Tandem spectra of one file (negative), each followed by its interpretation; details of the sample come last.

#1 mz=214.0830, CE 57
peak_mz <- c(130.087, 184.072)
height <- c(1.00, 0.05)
ann <- c("C6H12NO2- (C2N2O2 lost)", "C7H10N3O3- (CH2O lost)")
Interpretation: Ion formula probably C8H12N3O4-. The spectrum may be mixed. Elutes at 139 s.

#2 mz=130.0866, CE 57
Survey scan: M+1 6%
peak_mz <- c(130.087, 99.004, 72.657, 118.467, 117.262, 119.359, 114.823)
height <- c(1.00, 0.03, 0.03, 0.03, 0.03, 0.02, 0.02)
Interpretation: Ion formula probably C6H12NO2-. This scan alone may not settle the call. Elutes at 143 s.

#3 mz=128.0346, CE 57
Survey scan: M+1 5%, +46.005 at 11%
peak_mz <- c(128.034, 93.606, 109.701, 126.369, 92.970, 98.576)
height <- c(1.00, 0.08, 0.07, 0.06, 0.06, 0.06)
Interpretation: Ion formula probably C5H6NO3-. This scan alone may not settle the call. Elutes at 143 s.

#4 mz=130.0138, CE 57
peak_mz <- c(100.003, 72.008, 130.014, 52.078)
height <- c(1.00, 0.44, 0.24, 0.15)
ann <- c("C3H2NO3- (CH2O lost)", "C2H2NO2- (C2H2O2 lost)", "C4H4NO4- (precursor)", NA)
Interpretation: C4H4NO4-; most likely C4H5NO4 as [M-H]-. No structure assigned. The spectrum may be mixed. Elutes at 145 s.

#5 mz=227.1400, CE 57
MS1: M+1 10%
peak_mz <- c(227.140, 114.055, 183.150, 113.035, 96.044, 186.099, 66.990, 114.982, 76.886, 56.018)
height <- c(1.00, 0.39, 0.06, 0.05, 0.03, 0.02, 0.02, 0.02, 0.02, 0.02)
ann <- c("C11H19N2O3- (precursor)", "C5H8NO2- (C6H11NO lost)", "C10H19N2O- (CO2 lost)", "C4H5N2O2- (C7H14O lost)", "C5H6NO- (C6H13NO2 lost)", NA, NA, NA, NA, NA)
Interpretation: Likely Leucylproline, CC(C)CC(N)C(=O)N1CCCC1C(=O)O or a close isomer (C11H20N2O3, [M-H]-). Elutes at 144 s.
Possible structures for C11H20N2O3 [M-H]- (probability): Leucylproline, CC(C)CC(N)C(=O)N1CCCC1C(=O)O (0.71) | H-Ile-Pro-OH, CCC(C)C(N)C(=O)N1CCCC1C(=O)O (0.08) | other (0.21)

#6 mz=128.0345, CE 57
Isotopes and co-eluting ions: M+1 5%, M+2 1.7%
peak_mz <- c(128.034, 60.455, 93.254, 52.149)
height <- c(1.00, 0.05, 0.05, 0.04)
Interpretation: Ion formula C5H6NO3-; adduct and structure open. May be an in-source fragment. Elutes at 138 s.

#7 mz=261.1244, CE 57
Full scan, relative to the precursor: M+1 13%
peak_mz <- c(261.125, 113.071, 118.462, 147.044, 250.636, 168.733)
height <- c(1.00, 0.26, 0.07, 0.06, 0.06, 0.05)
ann <- c("C14H17N2O3- (precursor)", "C5H9N2O- (C9H8O2 lost)", NA, "C9H7O2- (C5H10N2O lost)", NA, NA)
Interpretation: Ion formula probably C14H17N2O3-. Elutes at 140 s.

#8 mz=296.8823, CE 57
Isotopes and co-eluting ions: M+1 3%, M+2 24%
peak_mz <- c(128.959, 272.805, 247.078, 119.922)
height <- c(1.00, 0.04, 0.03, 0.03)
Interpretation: Likely inorganic or metal-containing ion. Elutes at 139 s.

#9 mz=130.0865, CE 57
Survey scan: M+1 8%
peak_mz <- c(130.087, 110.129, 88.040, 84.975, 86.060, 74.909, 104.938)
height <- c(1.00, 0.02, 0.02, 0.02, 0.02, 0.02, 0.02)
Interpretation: Ion formula C6H12NO2-; adduct and structure open. This scan alone may not settle the call. Elutes at 138 s.

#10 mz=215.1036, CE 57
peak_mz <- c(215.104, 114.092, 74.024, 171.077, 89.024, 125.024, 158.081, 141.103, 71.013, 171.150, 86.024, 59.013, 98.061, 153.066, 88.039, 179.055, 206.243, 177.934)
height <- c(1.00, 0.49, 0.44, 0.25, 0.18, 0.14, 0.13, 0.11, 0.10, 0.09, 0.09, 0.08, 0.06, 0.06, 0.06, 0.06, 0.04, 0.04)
ann <- c("C9H15N2O4- (precursor)", "C6H12NO- (C3H3NO3 lost)", "C2H4NO2- (C7H11NO2 lost)", "C7H11N2O3- (C2H4O lost)", "C3H5O3- (C6H10N2O lost)", "C6H5O3- (C3H10N2O lost)", "C7H12NO3- (C2H3NO lost)", "C7H13N2O- (C2H2O3 lost)", "C3H3O2- (C6H12N2O2 lost)", NA, "C3H4NO2- (C6H11NO2 lost)", "C2H3O2- (C7H12N2O2 lost)", "C5H8NO- (C4H7NO3 lost)", "C7H9N2O2- (C2H6O2 lost)", "C3H6NO2- (C6H9NO2 lost)", NA, NA, NA)
Interpretation: C9H15N2O4-; most likely C9H16N2O4 as [M-H]-. No structure assigned. Likely class: Carboxylic acids and derivatives. The spectrum may be mixed. Elutes at 143 s.

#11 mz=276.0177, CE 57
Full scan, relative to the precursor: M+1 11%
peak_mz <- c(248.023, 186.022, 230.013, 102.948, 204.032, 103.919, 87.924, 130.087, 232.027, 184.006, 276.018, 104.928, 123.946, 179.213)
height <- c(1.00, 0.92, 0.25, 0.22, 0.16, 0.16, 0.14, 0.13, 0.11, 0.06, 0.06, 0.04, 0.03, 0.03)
ann <- c("C8H10NO6S- (CO lost)", "C7H8NO3S- (C2H2O4 lost)", "C8H8NO5S- (CH2O2 lost)", NA, "C7H10NO4S- (C2O3 lost)", NA, NA, NA, "C8H10NO5S- (CO2 lost)", "C7H6NO3S- (C2H4O4 lost)", "C9H10NO7S- (precursor)", NA, NA, NA)
Interpretation: Ion formula probably C9H10NO7S-. Elutes at 142 s.

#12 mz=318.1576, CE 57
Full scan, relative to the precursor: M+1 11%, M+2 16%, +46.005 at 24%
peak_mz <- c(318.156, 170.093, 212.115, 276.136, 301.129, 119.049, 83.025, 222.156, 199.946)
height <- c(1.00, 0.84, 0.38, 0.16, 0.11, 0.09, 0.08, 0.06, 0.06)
ann <- c("C15H20N5O3- (precursor)", "C7H12N3O2- (C8H8N2O lost)", "C8H14N5O2- (C7H6O lost)", NA, "C15H17N4O3- (NH3 lost)", "C8H7O- (C7H13N5O2 lost)", "C3H3N2O-", NA, NA)
Interpretation: Likely N=C(N)NCCCC1NC(=O)C(Cc2ccc(O)cc2)NC1=O or a close isomer (C15H21N5O3, [M-H]-). Elutes at 141 s.
Possible structures for C15H21N5O3 [M-H]- (probability): N=C(N)NCCCC1NC(=O)C(Cc2ccc(O)cc2)NC1=O (0.78) | other (0.22)

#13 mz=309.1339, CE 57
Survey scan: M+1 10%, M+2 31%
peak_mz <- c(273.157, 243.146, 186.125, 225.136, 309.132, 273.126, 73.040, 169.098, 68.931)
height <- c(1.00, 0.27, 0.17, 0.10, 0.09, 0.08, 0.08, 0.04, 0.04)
ann <- c("C11H21N4O4- (HCl lost)", "C10H19N4O3- (CH3ClO lost)", NA, NA, "C11H22ClN4O4- (precursor)", NA, "C2H5N2O-", "C8H13N2O2- (C3H9ClN2O2 lost)", NA)
Interpretation: C11H22ClN4O4-; most likely C11H22N4O4 as [M+Cl]-. No structure assigned. Elutes at 143 s.
Possible structures for C11H22N4O4 [M+Cl]- (probability): CC(C)CC(NC(=O)C(N)CO)C(=O)NCC(N)=O (0.15) | CCC(C)C(NC(=O)C(N)CO)C(=O)NCC(N)=O (in silico) (0.06) | other (0.79)

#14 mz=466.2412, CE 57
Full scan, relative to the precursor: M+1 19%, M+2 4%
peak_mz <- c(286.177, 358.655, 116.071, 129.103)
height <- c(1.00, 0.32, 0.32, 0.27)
ann <- c("C11H29NO5P- (C6H12O6 lost)", NA, "C5H10NO2-", NA)
Interpretation: Ion formula probably C17H41NO11P-. This ion alone may not settle the call. Elutes at 146 s.

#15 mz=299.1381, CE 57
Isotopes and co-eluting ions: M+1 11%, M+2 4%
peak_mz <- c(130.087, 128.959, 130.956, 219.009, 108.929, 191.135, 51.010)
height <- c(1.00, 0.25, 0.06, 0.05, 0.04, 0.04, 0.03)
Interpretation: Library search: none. Tentative formulas, best first: C17H19N2O3- 0.22. Elutes at 140 s.

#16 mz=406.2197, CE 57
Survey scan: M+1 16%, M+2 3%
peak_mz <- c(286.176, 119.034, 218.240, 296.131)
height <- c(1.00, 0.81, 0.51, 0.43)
ann <- c("C11H29NO5P- (C4H8O4 lost)", "C4H7O4-", NA, NA)
Interpretation: Ion formula probably C15H37NO9P-. This scan alone may not settle the call. Elutes at 145 s.

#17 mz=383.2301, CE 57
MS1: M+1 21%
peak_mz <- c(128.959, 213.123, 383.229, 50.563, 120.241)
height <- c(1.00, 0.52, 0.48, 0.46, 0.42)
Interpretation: Ion formula C18H31N4O5-; adduct and structure open. This scan alone may not settle the call. Some main peaks are unassigned, so the spectrum may be mixed. Elutes at 141 s.

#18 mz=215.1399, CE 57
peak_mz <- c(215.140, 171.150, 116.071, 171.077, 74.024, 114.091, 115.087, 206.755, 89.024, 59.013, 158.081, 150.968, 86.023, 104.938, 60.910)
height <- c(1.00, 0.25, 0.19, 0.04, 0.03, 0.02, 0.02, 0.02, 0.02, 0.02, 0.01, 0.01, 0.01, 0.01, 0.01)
ann <- c("C10H19N2O3- (precursor)", "C9H19N2O- (CO2 lost)", "C5H10NO2- (C5H9NO lost)", "C7H11N2O3- (C3H8 lost)", "C2H4NO2- (C8H15NO lost)", "C6H12NO- (C4H7NO2 lost)", "C5H11N2O- (C5H8O2 lost)", NA, "C3H5O3- (C7H14N2 lost)", "C2H3O2- (C8H16N2O lost)", "C7H12NO3- (C3H7N lost)", NA, "C3H4NO2- (C7H15NO lost)", NA, NA)
Interpretation: [M-H]- of C10H20N2O3; a weak lead is Valylvaline, CC(C)C(N)C(=O)NC(C(=O)O)C(C)C or something close to it. The spectrum may be mixed. Elutes at 144 s.
Possible structures for C10H20N2O3 [M-H]- (probability): Valylvaline, CC(C)C(N)C(=O)NC(C(=O)O)C(C)C (0.54) | 2-(5-aminopentanoylamino)-3-methylbutanoic acid, CC(C)C(NC(=O)CCCCN)C(=O)O (0.08) | 3-methyl-2-[[2-(propan-2-ylamino)acetyl]amino]butanoic acid, CC(C)NCC(=O)NC(C(=O)O)C(C)C (0.03) | other (0.35)

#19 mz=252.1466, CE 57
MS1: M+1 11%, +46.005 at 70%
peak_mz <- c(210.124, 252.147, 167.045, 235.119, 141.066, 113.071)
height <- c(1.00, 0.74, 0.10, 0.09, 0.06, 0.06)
ann <- c("C10H16N3O2- (CH2N2 lost)", "C11H18N5O2- (precursor)", NA, "C11H15N4O2- (NH3 lost)", "C6H9N2O2- (C5H9N3 lost)", "C5H9N2O- (C6H9N3O lost)")
Interpretation: [M-H]- of C11H19N5O2; a weak lead is Verpacamide A, NC(N)=NCCCC1NC(=O)C2CCCN2C1=O or something close to it. Elutes at 138 s.
Possible structures for C11H19N5O2 [M-H]- (probability): Verpacamide A, NC(N)=NCCCC1NC(=O)C2CCCN2C1=O (0.62) | other (0.38)

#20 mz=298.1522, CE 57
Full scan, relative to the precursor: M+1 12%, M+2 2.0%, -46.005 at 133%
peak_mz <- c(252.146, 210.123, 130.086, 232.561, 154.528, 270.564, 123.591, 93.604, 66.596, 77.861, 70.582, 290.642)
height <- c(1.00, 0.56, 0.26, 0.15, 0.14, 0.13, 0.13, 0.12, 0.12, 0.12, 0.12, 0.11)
ann <- c("C11H18N5O2- (CH2O2 lost)", "C10H16N3O2- (C2H4N2O2 lost)", "C6H12NO2- (C6H8N4O2 lost)", NA, NA, NA, NA, NA, NA, NA, NA, NA)
Interpretation: Ion formula C12H20N5O4-; adduct and structure open. This ion alone may not settle the call. Elutes at 138 s.

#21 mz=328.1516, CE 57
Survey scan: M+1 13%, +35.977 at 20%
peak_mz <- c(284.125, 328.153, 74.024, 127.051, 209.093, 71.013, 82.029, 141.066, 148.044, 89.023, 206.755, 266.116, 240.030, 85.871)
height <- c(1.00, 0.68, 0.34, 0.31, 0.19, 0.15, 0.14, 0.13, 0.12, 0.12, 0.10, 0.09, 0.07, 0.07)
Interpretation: Likely metal adduct ion. Elutes at 145 s.

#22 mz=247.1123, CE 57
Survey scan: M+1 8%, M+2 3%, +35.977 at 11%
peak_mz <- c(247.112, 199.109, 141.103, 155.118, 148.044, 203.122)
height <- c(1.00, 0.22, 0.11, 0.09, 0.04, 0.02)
ann <- c("C10H19N2O3S- (precursor)", "C9H15N2O3- (CH4S lost)", "C7H13N2O- (C3H6O2S lost)", "C8H15N2O- (C2H4O2S lost)", "C5H10NO2S- (C5H9NO lost)", "C9H19N2OS- (CO2 lost)")
Interpretation: Likely CSCCC(NC(=O)C(N)C(C)C)C(=O)O or a close isomer (C10H20N2O3S, [M-H]-). Elutes at 143 s.
Possible structures for C10H20N2O3S [M-H]- (probability): CSCCC(NC(=O)C(N)C(C)C)C(=O)O (0.84) | other (0.16)

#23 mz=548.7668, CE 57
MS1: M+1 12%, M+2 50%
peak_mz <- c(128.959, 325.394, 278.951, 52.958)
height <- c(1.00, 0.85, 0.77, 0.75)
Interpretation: Likely inorganic or metal-containing ion. Elutes at 140 s.

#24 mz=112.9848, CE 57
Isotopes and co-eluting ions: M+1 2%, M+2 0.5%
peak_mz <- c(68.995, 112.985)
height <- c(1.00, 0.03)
ann <- c("CF3- (CO2 lost)", "C2F3O2- (precursor)")
Interpretation: [M-H]- of C2HF3O2, probably Trifluoroacetic acid, O=C(O)C(F)(F)F. This scan alone may not settle the call. Elutes at 144 s.
Possible structures for C2HF3O2 [M-H]- (probability): Trifluoroacetic acid, O=C(O)C(F)(F)F (0.77) | other (0.23)

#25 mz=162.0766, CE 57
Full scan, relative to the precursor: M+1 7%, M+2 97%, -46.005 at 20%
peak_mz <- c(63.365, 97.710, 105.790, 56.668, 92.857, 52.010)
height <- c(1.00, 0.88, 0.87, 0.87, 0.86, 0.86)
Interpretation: Ion formula probably C6H12NO4-. This ion alone may not settle the call. Some main peaks are unassigned, so the spectrum may be mixed. Elutes at 144 s.

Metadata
MS platform: Thermo Q Exactive HF hybrid Orbitrap
Study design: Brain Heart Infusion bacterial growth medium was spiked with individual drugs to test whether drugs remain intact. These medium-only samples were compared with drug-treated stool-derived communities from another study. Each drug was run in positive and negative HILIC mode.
Treatment: Aripiprazole
Run type: medium control
Dose: 20 µM
Medium: Brain Heart Infusion
Material: bacterial growth medium
Project: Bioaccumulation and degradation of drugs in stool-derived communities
